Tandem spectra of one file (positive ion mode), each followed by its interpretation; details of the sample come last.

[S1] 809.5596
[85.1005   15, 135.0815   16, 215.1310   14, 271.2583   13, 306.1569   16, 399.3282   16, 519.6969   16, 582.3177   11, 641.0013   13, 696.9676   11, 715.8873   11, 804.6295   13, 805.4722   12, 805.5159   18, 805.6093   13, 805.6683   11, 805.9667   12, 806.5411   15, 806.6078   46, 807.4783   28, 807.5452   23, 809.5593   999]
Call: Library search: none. No formula scored well. Fragments with one fitting formula: 85.1005 C6H13+. RT = 412 s

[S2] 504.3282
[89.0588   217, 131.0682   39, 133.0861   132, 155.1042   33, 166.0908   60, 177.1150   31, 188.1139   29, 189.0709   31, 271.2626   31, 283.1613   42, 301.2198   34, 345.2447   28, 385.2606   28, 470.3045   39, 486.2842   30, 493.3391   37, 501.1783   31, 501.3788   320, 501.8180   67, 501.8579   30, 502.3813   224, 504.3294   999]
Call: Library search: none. No formula scored well. Fragments with one fitting formula: 133.0861 C6H13O3+, 89.0588 C4H9O2+. RT = 408 s

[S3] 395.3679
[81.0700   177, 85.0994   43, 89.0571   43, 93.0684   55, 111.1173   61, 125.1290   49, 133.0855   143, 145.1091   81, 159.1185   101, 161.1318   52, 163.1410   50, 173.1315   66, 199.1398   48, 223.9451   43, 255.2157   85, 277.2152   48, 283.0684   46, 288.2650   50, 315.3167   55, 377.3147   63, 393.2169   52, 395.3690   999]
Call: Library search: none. No formula scored well. Fragments with one fitting formula: 173.1315 C13H17+, 161.1318 C12H17+, 111.1173 C8H15+, 81.0700 C6H9+. RT = 412 s

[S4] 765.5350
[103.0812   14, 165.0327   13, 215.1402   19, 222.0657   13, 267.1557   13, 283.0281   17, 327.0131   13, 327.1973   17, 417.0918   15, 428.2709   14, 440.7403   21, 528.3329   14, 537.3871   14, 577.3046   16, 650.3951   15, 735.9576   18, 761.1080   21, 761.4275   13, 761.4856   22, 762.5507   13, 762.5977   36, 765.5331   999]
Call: Best ion formula, uncertain: C38H78NaO13+. Another ion of the same compound would help confirm this. RT = 412 s

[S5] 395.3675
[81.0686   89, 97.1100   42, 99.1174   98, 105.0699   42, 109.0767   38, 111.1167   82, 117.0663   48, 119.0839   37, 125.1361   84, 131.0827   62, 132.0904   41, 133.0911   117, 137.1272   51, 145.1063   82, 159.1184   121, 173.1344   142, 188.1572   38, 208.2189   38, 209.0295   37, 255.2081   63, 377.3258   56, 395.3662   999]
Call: The ion is C29H47+. A better scan would help confirm this. RT = 413 s

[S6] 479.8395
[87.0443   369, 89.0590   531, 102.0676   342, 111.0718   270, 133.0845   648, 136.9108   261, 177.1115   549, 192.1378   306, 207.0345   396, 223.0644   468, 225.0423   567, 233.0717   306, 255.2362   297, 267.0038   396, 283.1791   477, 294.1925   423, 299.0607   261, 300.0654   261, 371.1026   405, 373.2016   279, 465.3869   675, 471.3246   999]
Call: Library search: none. No formula scored well. Fragments with one fitting formula: 89.0590 C4H9O2+, 87.0443 C4H7O2+. RT = 409 s

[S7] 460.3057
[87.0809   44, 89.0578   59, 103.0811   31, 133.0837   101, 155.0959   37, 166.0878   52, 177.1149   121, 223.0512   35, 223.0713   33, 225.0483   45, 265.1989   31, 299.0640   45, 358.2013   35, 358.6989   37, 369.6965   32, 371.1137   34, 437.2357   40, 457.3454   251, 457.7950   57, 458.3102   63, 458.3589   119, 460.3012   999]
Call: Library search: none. No formula scored well. Fragments with one fitting formula: 87.0809 C5H11O+. RT = 410 s

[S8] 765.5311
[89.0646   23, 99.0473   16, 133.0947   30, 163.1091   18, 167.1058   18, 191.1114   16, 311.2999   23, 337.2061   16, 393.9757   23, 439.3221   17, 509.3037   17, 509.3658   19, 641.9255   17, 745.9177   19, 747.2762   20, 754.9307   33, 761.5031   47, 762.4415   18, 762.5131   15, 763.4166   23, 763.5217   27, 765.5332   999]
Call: Best ion formula, uncertain: C38H78NaO13+. Another ion of the same compound would help confirm this. RT = 411 s
